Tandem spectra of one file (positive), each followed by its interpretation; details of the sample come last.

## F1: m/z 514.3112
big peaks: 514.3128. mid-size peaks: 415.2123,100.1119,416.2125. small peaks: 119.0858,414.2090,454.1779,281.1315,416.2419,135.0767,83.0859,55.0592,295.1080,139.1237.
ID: Small ions: 119.0858 C9H11+, 100.1119 C6H14N+. RT 0.7 min.

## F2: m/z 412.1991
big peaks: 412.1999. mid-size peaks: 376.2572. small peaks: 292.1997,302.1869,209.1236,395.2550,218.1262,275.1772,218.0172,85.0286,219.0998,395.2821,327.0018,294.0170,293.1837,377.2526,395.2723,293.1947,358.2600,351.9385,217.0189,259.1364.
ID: Neutral losses: C8H13NO5 to 209.1236. Small ions: 85.0286 C4H5O2+. RT 0.7 min.

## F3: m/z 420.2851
big peaks: 336.2297 [C18H30N3O3+ (loss of C5H8O)],252.1716 [C13H22N3O2+]. mid-size peaks: 403.2816 [C23H37N3O3+•]. small peaks: 403.2210,374.2310 [C22H32NO4+ (loss of CH6N2)],325.0423,403.1508,213.1086,85.0298,319.2177 [C22H27N2+],252.3031,135.1161 [C10H15+],223.1347,402.2063,292.2026,59.0629,57.0754.
ID: Best ion formula, uncertain: C23H38N3O4+. RT 0.8 min.

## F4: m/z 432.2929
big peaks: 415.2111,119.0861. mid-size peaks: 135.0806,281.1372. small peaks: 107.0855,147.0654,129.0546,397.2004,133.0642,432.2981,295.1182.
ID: Small ions: 119.0861 C9H11+, 107.0855 C8H11+. RT 0.8 min.

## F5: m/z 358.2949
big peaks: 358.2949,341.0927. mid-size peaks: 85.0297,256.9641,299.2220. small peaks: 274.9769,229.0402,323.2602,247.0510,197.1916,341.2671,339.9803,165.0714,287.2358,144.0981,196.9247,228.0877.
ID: The ion is C20H40NO4+. RT 0.8 min.

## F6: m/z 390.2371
big peaks: 390.2390 [C21H32N3O4+ precursor]. mid-size peaks: 372.2284 [C21H30N3O3+ (loss of H2O)],306.1823 [C16H24N3O3+ (loss of C5H8O)],195.0369. small peaks: 196.0412,288.1678,316.1643 [C17H22N3O3+ (loss of C4H10O)],373.2617,57.0710 [C4H9+],372.0563,116.9679,329.9740,117.9717,357.2059,273.1505 [C17H21O3+],317.2031,316.1988,349.0583,271.9404,373.2223,260.0988,355.2276.
ID: Best ion formula, uncertain: C21H32N3O4+. RT 0.8 min.

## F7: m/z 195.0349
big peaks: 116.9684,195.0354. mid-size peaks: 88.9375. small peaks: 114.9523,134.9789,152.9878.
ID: Likely inorganic or metal-containing ion. RT 0.9 min.

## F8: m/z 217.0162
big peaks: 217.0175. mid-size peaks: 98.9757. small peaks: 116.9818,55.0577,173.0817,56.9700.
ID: Likely inorganic or metal-containing ion. This scan alone may not settle the call. RT 0.9 min.

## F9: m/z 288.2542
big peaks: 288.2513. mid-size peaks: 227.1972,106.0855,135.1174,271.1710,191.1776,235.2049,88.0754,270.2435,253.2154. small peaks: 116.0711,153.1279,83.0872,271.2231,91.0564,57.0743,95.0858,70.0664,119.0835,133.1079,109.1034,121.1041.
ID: Small ions: 116.0711 C5H10NO2+, 106.0855 C4H12NO2+, 88.0754 C4H10NO+. RT 0.9 min.

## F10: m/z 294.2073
big peaks: 221.1167 [C13H17O3+ (loss of C4H11N)],161.0957 [C11H13O+],203.1074. mid-size peaks: 294.2082 [C17H28NO3+ precursor],277.1799 [C17H25O3+ (loss of NH3)],179.1058 [C11H15O2+],165.0552 [C9H9O3+],157.0509,137.0615,175.1133. small peaks: 277.1395,116.9676,175.1271,195.0358,133.1027,113.9517,105.0714,235.1719,146.0730,161.1314,159.1154,57.0749.
ID: The ion is C17H28NO3+. This scan alone may not settle the call. RT 0.9 min.

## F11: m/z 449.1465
big peaks: 449.1459 [C19H31O8P2+ precursor],393.0883 [C15H23O8P2+ (loss of C4H8)],337.0253 [C11H15O8P2+]. mid-size peaks: 260.9960. small peaks: 147.1183,163.0162 [C5H8O4P+],175.0194,189.1795,397.1372,83.0500.
ID: Tentatively CC(C)(C)c1ccc(OP2(=O)OCC3(COP(=O)(O)OC3)CO2)c(C(C)(C)C)c1 (C19H30O8P2, [M+H]+). RT 1.0 min.
Structure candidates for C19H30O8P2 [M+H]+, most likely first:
- CC(C)(C)c1ccc(OP2(=O)OCC3(COP(=O)(O)OC3)CO2)c(C(C)(C)C)c1 (0.51)
- not listed (0.49)

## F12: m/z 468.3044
big peaks: 468.3074 [C22H47NO7P+ precursor],184.0738 [C5H15NO4P+]. mid-size peaks: 409.2344 [C19H38O7P+ (loss of C3H9N)],395.0967,104.1096. small peaks: 283.1731,451.3470,285.2413 [C17H33O3+],415.2808 [C19H44O7P+ (loss of C3H3N)],124.9985,274.2682,451.1682,257.2483 [C16H33O2+],89.0637,451.3663,450.2866,305.8645,86.0950.
ID: The ion is C22H47NO7P+. Class: Glycerophospholipids. This scan alone may not settle the call. RT 1.0 min.

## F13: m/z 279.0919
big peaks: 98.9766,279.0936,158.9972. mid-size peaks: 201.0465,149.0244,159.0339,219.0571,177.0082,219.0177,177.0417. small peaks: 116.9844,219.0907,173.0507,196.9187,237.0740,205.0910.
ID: The ion is C18H16OP+. Some main peaks are unassigned, so the spectrum may be mixed. RT 1.0 min.

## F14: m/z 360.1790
big peaks: 163.0759 [C10H11O2+]. mid-size peaks: 105.0351,343.1533 [C20H23O5+ (loss of NH3)]. small peaks: 360.1811 [C20H26NO5+ precursor].
ID: Tentatively Di(propylene glycol) dibenzoate, CC(COCC(C)OC(=O)c1ccccc1)OC(=O)c1ccccc1 or a related isomer (C20H22O5, [M+NH4]+). RT 1.0 min.
Structure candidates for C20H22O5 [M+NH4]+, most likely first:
- Di(propylene glycol) dibenzoate, CC(COCC(C)OC(=O)c1ccccc1)OC(=O)c1ccccc1 (0.40)
- 3-(3-benzoyloxypropoxy)propyl benzoate, O=C(OCCCOCCCOC(=O)c1ccccc1)c1ccccc1 (0.08)
- 2-(2-benzoyloxypropoxy)propyl benzoate, CC(COC(=O)c1ccccc1)OCC(C)OC(=O)c1ccccc1 (0.04)
- 2-(1-benzoyloxypropan-2-yloxy)propyl benzoate, CC(COC(=O)c1ccccc1)OC(C)COC(=O)c1ccccc1 (0.03)
- not listed (0.45)

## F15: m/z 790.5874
big peaks: 790.5841 [C39H84NO14+ precursor]. mid-size peaks: 605.5479,773.5606 [C39H81O14+ (loss of NH3)]. small peaks: 175.1338 [C9H19O3+],693.4937,233.1772 [C15H23NO+•],639.4553,291.2184 [C15H31O5+],117.0921 [C6H13O2+],349.2513 [C25H33O+],407.3047,788.0173,115.0753 [C6H11O2+],398.2396 [C17H36NO9+],465.3649,730.2566,693.5229.
ID: Likely formula C39H80O14 ([M+NH4]+, ion C39H84NO14+). RT 1.0 min.
Structure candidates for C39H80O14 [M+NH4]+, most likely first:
- CC(O)COC(C)COC(C)COC(C)COC(C)COC(C)COC(C)COC(C)COC(C)COC(C)COC(C)COC(C)COC(C)CO (0.50)
- not listed (0.50)

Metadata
Sample origin: Mus musculus
Method: positive ion mode
Genotype: db/db diabetic
Material: Sciatic Nerve
Health: diabetic
Study: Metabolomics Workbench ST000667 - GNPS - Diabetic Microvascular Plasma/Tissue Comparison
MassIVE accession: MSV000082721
